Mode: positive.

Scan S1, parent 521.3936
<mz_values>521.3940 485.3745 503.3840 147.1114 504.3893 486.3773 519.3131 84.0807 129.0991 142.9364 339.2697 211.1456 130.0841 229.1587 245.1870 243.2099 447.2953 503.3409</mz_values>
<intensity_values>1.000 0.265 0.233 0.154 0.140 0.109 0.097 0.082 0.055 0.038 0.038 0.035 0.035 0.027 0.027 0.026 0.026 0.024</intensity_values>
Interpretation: Composition C30H53N2O5+; not identified further. A better scan would help confirm this. RT = 275 s

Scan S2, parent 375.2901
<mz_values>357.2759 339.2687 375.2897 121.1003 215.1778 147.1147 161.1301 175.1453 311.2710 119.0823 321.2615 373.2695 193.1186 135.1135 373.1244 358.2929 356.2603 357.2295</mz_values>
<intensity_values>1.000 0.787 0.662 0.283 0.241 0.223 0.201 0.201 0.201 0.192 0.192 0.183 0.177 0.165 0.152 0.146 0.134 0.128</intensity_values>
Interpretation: Composition C24H39O3+; not identified further. RT = 277 s

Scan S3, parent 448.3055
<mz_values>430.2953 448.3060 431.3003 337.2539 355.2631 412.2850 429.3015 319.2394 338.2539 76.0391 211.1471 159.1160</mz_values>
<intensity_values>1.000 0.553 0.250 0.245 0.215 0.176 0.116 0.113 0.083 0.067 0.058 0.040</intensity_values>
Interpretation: Composition C26H42NO5+; not identified further. RT = 278 s

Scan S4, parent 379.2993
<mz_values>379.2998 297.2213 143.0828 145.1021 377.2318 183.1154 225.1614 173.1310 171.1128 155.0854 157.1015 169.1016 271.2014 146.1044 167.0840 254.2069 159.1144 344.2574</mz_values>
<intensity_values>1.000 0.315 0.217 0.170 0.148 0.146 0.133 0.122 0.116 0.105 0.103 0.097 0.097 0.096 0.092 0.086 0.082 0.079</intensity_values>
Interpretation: Ion formula probably C27H39O+. May be an in-source fragment. RT = 279 s

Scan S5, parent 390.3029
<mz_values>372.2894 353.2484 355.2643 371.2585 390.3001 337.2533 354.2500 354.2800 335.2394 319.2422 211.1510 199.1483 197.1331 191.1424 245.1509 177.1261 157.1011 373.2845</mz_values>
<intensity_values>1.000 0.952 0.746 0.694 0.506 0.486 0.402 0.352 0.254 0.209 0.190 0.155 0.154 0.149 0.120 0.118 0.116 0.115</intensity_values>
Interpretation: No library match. Formula: undetermined. Mass differences fit H2O + NH3 to 355.2643, 2 H2O to 354.2800. Small ions: 157.1011 C12H13+. RT = 281 s

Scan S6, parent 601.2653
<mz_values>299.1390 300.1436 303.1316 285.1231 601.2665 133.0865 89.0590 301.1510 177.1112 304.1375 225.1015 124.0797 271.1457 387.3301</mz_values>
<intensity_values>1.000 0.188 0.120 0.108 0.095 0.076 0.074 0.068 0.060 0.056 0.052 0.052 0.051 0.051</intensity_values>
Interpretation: Ion C33H37N4O7+, likely [M+H]+ of C33H36N4O7; structure open. RT = 282 s

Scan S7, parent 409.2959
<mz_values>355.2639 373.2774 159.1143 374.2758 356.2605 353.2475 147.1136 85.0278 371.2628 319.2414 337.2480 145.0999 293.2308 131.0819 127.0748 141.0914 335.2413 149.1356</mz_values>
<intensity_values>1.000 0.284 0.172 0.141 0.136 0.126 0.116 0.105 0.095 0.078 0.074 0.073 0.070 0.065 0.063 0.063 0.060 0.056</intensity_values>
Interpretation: Ion formula probably C24H41O5+. RT = 282 s

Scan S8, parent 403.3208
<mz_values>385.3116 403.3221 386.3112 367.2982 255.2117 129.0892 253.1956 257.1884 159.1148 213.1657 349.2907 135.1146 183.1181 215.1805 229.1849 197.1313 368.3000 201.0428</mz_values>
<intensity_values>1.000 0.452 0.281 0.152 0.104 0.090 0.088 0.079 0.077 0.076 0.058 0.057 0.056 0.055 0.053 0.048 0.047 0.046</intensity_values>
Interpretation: Composition C26H43O3+; not identified further. A better scan would help confirm this. RT = 283 s

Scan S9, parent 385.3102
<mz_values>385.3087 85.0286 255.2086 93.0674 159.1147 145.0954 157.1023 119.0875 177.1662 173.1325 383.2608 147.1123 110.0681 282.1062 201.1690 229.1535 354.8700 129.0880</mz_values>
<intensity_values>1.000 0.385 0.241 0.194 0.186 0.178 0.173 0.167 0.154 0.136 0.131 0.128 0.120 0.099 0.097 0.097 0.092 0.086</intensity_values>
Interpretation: Ion formula probably C26H41O2+. RT = 283 s

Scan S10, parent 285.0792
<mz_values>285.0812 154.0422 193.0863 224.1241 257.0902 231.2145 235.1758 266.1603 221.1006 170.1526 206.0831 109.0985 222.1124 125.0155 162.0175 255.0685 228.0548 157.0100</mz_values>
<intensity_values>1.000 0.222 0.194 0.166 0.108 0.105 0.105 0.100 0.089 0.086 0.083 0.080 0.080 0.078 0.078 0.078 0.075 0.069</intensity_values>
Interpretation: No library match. Formula: undetermined. Mass differences fit CH2O to 255.0685. RT = 284 s

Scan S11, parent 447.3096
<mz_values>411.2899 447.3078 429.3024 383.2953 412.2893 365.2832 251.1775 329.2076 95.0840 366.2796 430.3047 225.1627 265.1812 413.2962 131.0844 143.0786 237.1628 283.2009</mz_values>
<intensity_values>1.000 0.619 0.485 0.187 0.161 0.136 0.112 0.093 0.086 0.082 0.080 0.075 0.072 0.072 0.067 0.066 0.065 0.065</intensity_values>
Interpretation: Composition C27H43O5+; not identified further. A better scan would help confirm this. RT = 285 s

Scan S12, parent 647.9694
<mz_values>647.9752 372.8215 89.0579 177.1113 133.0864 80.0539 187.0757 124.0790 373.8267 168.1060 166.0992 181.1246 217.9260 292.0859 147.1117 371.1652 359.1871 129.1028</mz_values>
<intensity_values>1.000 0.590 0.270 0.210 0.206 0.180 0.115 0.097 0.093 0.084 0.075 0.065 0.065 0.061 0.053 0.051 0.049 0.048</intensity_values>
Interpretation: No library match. Formula: undetermined. Small ions: 147.1117 C6H15N2O2+. RT = 285 s

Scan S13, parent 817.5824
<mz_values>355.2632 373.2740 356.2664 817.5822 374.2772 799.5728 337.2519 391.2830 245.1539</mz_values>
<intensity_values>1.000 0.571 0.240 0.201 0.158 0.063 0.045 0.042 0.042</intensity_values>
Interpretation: Composition C48H81O10+; not identified further. RT = 289 s

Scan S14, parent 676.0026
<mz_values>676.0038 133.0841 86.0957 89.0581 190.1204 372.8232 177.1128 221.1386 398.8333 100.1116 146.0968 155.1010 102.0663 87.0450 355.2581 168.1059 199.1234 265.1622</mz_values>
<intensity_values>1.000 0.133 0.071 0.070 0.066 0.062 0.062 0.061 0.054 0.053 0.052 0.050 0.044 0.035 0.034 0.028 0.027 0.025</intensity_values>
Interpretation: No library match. Formula: undetermined. Small ions: 100.1116 C6H14N+, 86.0957 C5H12N+. Often a marker: 86.0957 (leucine or isoleucine immonium); isomers are possible. RT = 290 s

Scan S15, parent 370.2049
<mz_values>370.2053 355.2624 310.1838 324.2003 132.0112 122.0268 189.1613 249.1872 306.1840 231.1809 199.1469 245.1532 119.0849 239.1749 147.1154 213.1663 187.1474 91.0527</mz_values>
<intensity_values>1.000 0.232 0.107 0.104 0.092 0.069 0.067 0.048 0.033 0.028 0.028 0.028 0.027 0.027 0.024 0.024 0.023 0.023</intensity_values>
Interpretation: Ion formula probably C19H32NO4S+. A better scan would help confirm this. RT = 292 s

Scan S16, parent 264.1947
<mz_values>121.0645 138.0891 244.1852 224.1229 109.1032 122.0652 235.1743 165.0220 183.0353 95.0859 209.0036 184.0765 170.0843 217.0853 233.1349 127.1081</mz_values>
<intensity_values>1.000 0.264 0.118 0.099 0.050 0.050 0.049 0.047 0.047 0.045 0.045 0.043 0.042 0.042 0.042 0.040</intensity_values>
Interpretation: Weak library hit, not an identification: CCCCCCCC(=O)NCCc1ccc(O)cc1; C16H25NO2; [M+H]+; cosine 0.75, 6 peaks. Formula: undetermined. Small ions: 121.0645 C8H9O+. RT = 292 s

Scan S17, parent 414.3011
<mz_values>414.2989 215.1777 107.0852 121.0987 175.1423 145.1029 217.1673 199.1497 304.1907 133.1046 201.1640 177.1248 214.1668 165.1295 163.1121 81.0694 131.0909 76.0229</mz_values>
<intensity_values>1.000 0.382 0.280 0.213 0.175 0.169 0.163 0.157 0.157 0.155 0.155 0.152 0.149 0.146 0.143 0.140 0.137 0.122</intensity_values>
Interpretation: Ion formula probably C26H40NO3+. A better scan would help confirm this. RT = 293 s

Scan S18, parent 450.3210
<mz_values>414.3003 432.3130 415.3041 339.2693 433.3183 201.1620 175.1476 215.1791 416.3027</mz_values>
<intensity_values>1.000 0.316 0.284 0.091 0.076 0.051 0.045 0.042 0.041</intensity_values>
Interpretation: Composition C26H44NO5+; not identified further. RT = 294 s

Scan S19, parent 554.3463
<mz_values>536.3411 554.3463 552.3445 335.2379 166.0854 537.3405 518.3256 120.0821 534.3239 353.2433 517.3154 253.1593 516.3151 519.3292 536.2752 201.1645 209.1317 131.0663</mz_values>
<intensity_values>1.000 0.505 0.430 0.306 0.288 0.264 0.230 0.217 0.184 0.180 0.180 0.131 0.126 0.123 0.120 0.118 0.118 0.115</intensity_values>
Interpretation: Composition C33H48NO6+; not identified further. A better scan would help confirm this. RT = 294 s

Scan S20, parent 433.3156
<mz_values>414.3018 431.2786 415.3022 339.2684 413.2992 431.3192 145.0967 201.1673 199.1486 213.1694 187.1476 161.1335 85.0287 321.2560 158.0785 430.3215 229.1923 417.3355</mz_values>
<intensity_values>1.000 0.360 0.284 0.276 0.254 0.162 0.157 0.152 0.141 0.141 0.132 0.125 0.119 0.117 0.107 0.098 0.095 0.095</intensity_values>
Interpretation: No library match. Formula: undetermined. Small ions: 145.0967 C6H13N2O2+, 85.0287 C4H5O2+. RT = 294 s

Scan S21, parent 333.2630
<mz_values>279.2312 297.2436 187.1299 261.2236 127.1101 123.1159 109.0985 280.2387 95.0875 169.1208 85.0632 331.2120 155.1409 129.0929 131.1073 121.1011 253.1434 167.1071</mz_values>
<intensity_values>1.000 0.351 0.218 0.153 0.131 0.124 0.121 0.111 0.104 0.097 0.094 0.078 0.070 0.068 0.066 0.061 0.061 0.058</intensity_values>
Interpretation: Ion C18H37O5+, likely [M+H]+ of C18H36O5; structure open. RT = 294 s.
Fragment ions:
- 279.2312: C18H31O2+ loss of 3 H2O
- 169.1208: C10H17O2+ loss of C8H20O3
- 123.1159: C9H15+
- 121.1011: C9H13+
Structure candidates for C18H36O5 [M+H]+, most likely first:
- Isophloionolic acid, O=C(O)CCCCCCCC(O)C(O)CCCCCCCCO: 0.16
- 9,10,13-trihydroxystearic acid, CCCCCC(O)CCC(O)C(O)CCCCCCCC(=O)O: 0.05
- 9,10,12-trihydroxyoctadecanoic acid, CCCCCCC(O)CC(O)C(O)CCCCCCCC(=O)O: 0.04
- not listed: 0.75

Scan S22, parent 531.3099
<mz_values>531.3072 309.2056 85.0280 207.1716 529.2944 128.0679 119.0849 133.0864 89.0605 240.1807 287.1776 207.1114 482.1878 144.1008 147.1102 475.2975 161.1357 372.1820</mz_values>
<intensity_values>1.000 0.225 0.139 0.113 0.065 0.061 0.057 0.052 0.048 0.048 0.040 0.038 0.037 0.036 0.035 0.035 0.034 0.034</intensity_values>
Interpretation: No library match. Formula: undetermined. Small ions: 119.0849 C9H11+, 85.0280 C4H5O2+. RT = 295 s

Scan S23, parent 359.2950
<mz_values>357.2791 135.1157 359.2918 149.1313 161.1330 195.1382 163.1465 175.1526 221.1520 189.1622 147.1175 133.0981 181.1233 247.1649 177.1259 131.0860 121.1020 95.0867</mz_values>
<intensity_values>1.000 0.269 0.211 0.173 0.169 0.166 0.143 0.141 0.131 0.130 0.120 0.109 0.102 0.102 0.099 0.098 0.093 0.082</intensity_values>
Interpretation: Composition C24H39O2+; not identified further. RT = 295 s

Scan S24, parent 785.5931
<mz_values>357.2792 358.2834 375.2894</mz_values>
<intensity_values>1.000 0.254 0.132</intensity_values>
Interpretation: Composition C48H81O8+; not identified further. RT = 297 s

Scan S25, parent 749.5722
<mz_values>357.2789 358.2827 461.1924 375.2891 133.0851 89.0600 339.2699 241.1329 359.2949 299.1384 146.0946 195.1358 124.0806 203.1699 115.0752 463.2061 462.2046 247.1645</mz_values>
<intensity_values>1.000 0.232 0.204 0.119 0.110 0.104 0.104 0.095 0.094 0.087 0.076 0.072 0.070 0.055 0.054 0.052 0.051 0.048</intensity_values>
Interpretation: Ion formula probably C48H77O6+. RT = 297 s

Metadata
Species: Homo sapiens
MS platform: maXis impact HD
Extract: 90% ethanol-water
Material: stool (fecal swab)
Method: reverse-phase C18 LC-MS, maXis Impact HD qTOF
Study: American Gut Phase 1 - Metabolomics
